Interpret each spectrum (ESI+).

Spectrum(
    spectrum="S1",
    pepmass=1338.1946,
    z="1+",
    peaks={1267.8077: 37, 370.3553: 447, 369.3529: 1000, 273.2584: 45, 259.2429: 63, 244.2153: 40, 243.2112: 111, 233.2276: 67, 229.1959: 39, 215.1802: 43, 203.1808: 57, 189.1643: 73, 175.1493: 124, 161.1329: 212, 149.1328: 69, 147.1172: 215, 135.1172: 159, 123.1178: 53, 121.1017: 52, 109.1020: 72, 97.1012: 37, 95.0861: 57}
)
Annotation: Low-mass fragments fit 161.1329 C12H17+, 149.1328 C11H17+, 147.1172 C11H15+, 135.1172 C10H15+, 123.1178 C9H15+, 121.1017 C9H13+, 109.1020 C8H13+, 95.0861 C7H11+. Retention time: 1280 s. CE 27.5.

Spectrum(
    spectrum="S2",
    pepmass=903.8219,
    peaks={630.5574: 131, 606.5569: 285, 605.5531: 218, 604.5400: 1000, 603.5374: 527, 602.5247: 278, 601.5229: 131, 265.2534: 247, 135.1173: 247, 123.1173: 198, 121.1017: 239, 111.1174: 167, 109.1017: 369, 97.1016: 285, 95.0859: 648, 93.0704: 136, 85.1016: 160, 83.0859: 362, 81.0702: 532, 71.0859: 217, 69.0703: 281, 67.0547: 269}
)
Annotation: Ion formula C57H108NO6+; adduct and structure open. Class: Glycerolipids. The selected precursor is its M+1 isotope peak. Retention time: 1280 s. CE 27.5.

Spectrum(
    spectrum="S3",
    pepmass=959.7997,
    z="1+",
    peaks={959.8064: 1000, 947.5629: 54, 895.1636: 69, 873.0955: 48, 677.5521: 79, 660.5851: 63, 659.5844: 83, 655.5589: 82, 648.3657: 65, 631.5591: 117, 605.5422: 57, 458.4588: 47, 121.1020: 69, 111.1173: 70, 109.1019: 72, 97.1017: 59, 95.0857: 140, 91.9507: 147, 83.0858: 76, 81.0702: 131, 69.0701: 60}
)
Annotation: Ion formula C61H108NaO6+; adduct and structure open. Class: Glycerolipids. A better scan would help confirm this. Retention time: 1280 s. CE 27.5.
Fragment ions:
- m/z 959.8064 C61H108NaO6+ (precursor)
- m/z 121.1020 C9H13+
- m/z 111.1173 C8H15+
- m/z 109.1019 C8H13+
- m/z 97.1017 C7H13+
- m/z 95.0857 C7H11+
- m/z 83.0858 C6H11+
- m/z 81.0702 C6H9+
- m/z 69.0701 C5H9+

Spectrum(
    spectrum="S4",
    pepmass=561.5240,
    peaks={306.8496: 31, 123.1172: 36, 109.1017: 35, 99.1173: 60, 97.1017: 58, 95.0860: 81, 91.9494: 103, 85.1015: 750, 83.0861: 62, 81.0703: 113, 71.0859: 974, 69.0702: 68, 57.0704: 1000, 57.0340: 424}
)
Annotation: Best ion formula, uncertain: C37H69O3+. Retention time: 1280 s. CE 27.5.
Candidates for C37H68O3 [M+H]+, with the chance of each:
- 6% CC(C)CCCCCCCCCCCOCC(CO)OCCCCCCCCC1CCC2C(C1)C1C3CCC3C21
- 6% CCCCCCCCCCCCCCOCC(CO)OCCCCCCCCC1CCC2C3C=CCCC3C2C1
- 5% CCCCCCCCCCCCCCOCC(CO)OCCCCCCCCC1CCC2C(C1)C1C3CCC3C21
- 4% CC(C)CCCCCCCCCCCOCC(CO)OCCCCCCCCC1CCC2C3C=CCCC3C2C1
- 79% none of these
Fragment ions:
- m/z 99.1173 C7H15+
- m/z 97.1017 C7H13+
- m/z 95.0860 C7H11+
- m/z 85.1015 C6H13+
- m/z 83.0861 C6H11+
- m/z 81.0703 C6H9+
- m/z 71.0859 C5H11+
- m/z 69.0702 C5H9+
- m/z 57.0704 C4H9+
- m/z 57.0340 C3H5O+

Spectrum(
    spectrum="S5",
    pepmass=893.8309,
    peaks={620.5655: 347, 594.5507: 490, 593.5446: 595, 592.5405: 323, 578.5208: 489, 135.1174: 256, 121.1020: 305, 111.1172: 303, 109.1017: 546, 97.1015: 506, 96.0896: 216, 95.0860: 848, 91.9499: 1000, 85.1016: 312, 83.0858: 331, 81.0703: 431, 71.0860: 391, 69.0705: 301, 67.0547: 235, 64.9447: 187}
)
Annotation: Ion formula C55H109N2O6+; adduct and structure open. Another ion of the same compound would help confirm this. Retention time: 1280 s. CE 27.5.
Fragment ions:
- m/z 620.5655 C39H74NO4+
- m/z 594.5507 C37H72NO4+
- m/z 135.1174 C10H15+
- m/z 121.1020 C9H13+
- m/z 111.1172 C8H15+
- m/z 109.1017 C8H13+
- m/z 97.1015 C7H13+
- m/z 95.0860 C7H11+
- m/z 85.1016 C6H13+
- m/z 83.0858 C6H11+
- m/z 81.0703 C6H9+
- m/z 71.0860 C5H11+
- m/z 69.0705 C5H9+
- m/z 67.0547 C5H7+

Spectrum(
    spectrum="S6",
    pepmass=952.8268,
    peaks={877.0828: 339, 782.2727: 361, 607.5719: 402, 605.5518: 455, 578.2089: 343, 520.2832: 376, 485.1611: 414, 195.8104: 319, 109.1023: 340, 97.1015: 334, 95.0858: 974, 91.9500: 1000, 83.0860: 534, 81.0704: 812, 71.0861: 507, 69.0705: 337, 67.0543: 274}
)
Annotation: Best ion formula, uncertain: C61H110NO6+. A better scan would help confirm this. Retention time: 1280 s. CE 27.5.
Fragment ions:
- m/z 605.5518 C39H73O4+
- m/z 109.1023 C8H13+
- m/z 97.1015 C7H13+
- m/z 95.0858 C7H11+
- m/z 83.0860 C6H11+
- m/z 81.0704 C6H9+
- m/z 71.0861 C5H11+
- m/z 69.0705 C5H9+
- m/z 67.0543 C5H7+

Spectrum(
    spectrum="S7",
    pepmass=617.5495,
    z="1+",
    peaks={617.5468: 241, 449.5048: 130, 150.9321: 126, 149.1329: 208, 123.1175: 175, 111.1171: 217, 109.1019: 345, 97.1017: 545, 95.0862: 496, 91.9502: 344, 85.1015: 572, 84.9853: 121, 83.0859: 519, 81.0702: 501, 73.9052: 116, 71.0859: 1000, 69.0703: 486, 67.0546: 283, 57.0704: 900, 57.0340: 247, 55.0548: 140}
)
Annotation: Best ion formula, uncertain: C40H73O4+. Retention time: 1281 s. CE 27.5.
Fragment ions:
- m/z 617.5468 C40H73O4+ (precursor)
- m/z 149.1329 C11H17+
- m/z 123.1175 C9H15+
- m/z 111.1171 C8H15+
- m/z 109.1019 C8H13+
- m/z 97.1017 C7H13+
- m/z 95.0862 C7H11+
- m/z 85.1015 C6H13+
- m/z 83.0859 C6H11+
- m/z 81.0702 C6H9+
- m/z 71.0859 C5H11+
- m/z 69.0703 C5H9+
- m/z 67.0546 C5H7+
- m/z 57.0704 C4H9+
- m/z 57.0340 C3H5O+
- m/z 55.0548 C4H7+

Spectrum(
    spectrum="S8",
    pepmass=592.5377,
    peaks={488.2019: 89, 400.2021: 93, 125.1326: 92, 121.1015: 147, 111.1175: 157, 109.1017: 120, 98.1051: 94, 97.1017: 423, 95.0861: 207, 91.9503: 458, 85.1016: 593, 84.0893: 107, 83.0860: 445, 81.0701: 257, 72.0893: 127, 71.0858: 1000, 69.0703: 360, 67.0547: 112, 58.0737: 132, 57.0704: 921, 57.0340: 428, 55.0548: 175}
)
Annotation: Best ion formula, uncertain: C38H71O4+. The spectrum may be mixed. Retention time: 1281 s. CE 27.5.

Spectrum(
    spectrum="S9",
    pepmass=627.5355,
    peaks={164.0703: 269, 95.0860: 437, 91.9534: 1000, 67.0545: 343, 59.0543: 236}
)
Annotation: Best ion formula, uncertain: C41H71O4+. Much of the strong signal is not assigned to this ion. Retention time: 1281 s. CE 27.5.

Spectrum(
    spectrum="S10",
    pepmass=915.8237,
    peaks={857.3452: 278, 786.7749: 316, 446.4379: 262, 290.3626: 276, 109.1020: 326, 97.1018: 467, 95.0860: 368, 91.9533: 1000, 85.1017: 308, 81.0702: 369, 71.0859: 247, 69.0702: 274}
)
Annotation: Best ion formula, uncertain: C58H108NO6+. The selected precursor is its M+1 isotope peak. Retention time: 1281 s. CE 27.5.

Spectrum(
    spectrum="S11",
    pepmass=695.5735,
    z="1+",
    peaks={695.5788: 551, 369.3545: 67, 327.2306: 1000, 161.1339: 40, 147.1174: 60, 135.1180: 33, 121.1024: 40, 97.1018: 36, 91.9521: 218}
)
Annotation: Likely the lipid CE 20:4 (C47H76O2, [M+Na]+). Retention time: 1282 s. CE 27.5.
Fragment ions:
- m/z 695.5788 C47H76NaO2+ (precursor)
- m/z 369.3545 C27H45+
- m/z 327.2306 C20H32NaO2+
- m/z 161.1339 C12H17+
- m/z 147.1174 C11H15+

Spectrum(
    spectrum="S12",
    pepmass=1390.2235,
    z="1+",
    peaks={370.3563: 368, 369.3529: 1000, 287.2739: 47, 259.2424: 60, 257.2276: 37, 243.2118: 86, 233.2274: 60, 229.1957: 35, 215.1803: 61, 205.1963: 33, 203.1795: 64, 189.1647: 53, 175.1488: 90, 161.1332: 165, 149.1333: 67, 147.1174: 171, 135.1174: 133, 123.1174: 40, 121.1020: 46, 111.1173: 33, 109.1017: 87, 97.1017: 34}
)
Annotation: Low-mass fragments fit 161.1332 C12H17+, 149.1333 C11H17+, 147.1174 C11H15+, 135.1174 C10H15+, 109.1017 C8H13+. Retention time: 1283 s. CE 27.5.

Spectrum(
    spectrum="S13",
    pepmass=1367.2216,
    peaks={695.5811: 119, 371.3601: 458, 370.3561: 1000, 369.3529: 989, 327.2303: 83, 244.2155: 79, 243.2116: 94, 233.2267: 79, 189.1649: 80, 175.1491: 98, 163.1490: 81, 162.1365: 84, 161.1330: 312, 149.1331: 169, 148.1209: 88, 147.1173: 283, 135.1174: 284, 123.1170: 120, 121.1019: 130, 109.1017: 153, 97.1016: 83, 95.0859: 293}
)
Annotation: Low-mass fragments fit 163.1490 C12H19+, 161.1330 C12H17+, 149.1331 C11H17+, 147.1173 C11H15+, 135.1174 C10H15+, 123.1170 C9H15+, 121.1019 C9H13+, 109.1017 C8H13+, 97.1016 C7H13+, 95.0859 C7H11+. Retention time: 1283 s. CE 27.5.

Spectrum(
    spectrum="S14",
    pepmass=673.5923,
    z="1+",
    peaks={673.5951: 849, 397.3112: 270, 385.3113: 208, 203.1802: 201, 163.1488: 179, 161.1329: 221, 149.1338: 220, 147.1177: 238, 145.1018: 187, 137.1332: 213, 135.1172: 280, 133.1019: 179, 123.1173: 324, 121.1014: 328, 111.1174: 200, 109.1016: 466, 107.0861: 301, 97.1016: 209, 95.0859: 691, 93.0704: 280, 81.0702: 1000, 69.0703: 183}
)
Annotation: Likely the lipid CE 20:4 (C47H76O2, [M+H]+). Retention time: 1283 s. CE 27.5.
Fragment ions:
- m/z 673.5951 C47H77O2+ (precursor)
- m/z 397.3112 C27H41O2+
- m/z 385.3113 C26H41O2+
- m/z 203.1802 C15H23+
- m/z 163.1488 C12H19+
- m/z 161.1329 C12H17+
- m/z 149.1338 C11H17+
- m/z 147.1177 C11H15+
- m/z 145.1018 C11H13+
- m/z 137.1332 C10H17+
- m/z 135.1172 C10H15+
- m/z 133.1019 C10H13+
- m/z 123.1173 C9H15+
- m/z 121.1014 C9H13+
- m/z 111.1174 C8H15+
- m/z 109.1016 C8H13+
- m/z 107.0861 C8H11+
- m/z 97.1016 C7H13+
- m/z 95.0859 C7H11+
- m/z 93.0704 C7H9+
- m/z 81.0702 C6H9+
- m/z 69.0703 C5H9+

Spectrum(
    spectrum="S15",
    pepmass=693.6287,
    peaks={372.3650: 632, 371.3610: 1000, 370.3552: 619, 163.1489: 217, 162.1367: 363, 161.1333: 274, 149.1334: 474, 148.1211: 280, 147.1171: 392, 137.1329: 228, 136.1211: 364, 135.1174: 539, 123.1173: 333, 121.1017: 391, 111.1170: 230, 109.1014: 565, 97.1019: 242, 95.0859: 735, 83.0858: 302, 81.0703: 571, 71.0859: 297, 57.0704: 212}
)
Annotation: Low-mass fragments fit 163.1489 C12H19+, 161.1333 C12H17+, 149.1334 C11H17+, 147.1171 C11H15+, 137.1329 C10H17+, 135.1174 C10H15+, 123.1173 C9H15+, 121.1017 C9H13+, 111.1170 C8H15+, 109.1014 C8H13+, 97.1019 C7H13+, 95.0859 C7H11+, 83.0858 C6H11+, 81.0703 C6H9+, 71.0859 C5H11+, 57.0704 C4H9+. Retention time: 1283 s. CE 27.5.

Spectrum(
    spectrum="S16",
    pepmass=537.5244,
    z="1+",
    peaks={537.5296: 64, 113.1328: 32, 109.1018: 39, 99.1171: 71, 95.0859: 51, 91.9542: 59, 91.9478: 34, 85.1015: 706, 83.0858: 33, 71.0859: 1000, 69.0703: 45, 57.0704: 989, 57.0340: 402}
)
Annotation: Best ion formula, uncertain: C35H69O3+. Retention time: 1283 s. CE 27.5.
Fragment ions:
- m/z 537.5296 C35H69O3+ (precursor)
- m/z 99.1171 C7H15+
- m/z 95.0859 C7H11+
- m/z 85.1015 C6H13+
- m/z 71.0859 C5H11+
- m/z 69.0703 C5H9+
- m/z 57.0704 C4H9+
- m/z 57.0340 C3H5O+

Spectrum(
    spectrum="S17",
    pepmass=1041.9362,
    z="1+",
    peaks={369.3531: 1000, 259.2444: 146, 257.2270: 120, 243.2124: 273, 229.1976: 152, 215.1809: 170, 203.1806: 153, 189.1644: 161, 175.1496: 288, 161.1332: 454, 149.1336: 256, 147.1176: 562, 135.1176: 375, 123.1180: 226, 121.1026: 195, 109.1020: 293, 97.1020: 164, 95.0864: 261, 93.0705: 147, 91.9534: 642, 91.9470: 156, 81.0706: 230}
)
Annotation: Low-mass fragments fit 161.1332 C12H17+, 149.1336 C11H17+, 147.1176 C11H15+, 135.1176 C10H15+, 123.1180 C9H15+, 121.1026 C9H13+, 109.1020 C8H13+, 97.1020 C7H13+, 95.0864 C7H11+, 93.0705 C7H9+, 81.0706 C6H9+. Retention time: 1283 s. CE 27.5.

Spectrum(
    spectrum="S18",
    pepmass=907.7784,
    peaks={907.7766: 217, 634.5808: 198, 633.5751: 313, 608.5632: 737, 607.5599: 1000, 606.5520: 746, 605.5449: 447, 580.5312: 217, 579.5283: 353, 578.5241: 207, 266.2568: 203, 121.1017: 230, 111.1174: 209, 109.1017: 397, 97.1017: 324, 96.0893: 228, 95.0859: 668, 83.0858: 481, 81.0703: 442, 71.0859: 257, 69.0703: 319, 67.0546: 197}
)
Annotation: Ion formula C57H104NaO6+; adduct and structure open. A better scan would help confirm this. The spectrum may be mixed. Retention time: 1283 s. CE 27.5.

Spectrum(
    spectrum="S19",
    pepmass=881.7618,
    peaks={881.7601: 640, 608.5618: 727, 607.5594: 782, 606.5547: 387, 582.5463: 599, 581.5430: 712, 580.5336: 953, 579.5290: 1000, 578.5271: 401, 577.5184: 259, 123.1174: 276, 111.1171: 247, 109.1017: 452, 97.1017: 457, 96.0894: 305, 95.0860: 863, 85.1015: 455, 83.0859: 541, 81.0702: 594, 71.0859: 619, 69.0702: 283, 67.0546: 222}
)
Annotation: Best ion formula, uncertain: C55H102NaO6+. Another ion of the same compound would help confirm this. The spectrum may be mixed. Retention time: 1285 s. CE 27.5.
Fragment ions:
- m/z 881.7601 C55H102NaO6+ (precursor)
- m/z 123.1174 C9H15+
- m/z 111.1171 C8H15+
- m/z 109.1017 C8H13+
- m/z 97.1017 C7H13+
- m/z 95.0860 C7H11+
- m/z 85.1015 C6H13+
- m/z 83.0859 C6H11+
- m/z 81.0702 C6H9+
- m/z 71.0859 C5H11+
- m/z 69.0702 C5H9+
- m/z 67.0546 C5H7+

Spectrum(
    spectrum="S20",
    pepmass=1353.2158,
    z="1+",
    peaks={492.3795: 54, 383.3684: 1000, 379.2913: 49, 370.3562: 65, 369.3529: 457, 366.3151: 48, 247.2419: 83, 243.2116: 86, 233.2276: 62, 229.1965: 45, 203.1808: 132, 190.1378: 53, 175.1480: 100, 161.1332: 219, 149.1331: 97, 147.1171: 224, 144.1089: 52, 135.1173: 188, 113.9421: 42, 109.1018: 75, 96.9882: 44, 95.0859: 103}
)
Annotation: Low-mass fragments fit 161.1332 C12H17+, 149.1331 C11H17+, 147.1171 C11H15+, 135.1173 C10H15+, 109.1018 C8H13+, 95.0859 C7H11+. Retention time: 1285 s. CE 27.5.

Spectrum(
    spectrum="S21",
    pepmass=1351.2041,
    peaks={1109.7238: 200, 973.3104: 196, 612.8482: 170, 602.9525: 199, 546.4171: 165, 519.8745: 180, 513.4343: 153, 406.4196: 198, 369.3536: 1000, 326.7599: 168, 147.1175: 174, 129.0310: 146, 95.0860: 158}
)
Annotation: Low-mass fragments fit 147.1175 C11H15+, 95.0860 C7H11+. Retention time: 1286 s. CE 27.5.

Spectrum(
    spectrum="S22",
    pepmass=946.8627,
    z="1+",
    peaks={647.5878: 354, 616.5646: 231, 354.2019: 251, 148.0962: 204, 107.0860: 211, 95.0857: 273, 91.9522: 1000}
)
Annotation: Best ion formula, uncertain: C60H114NO6+. The selected precursor is its M+2 isotope peak. Retention time: 1286 s. CE 27.5.

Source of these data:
Acquired on: Thermo Q Exactive Orbitrap
Study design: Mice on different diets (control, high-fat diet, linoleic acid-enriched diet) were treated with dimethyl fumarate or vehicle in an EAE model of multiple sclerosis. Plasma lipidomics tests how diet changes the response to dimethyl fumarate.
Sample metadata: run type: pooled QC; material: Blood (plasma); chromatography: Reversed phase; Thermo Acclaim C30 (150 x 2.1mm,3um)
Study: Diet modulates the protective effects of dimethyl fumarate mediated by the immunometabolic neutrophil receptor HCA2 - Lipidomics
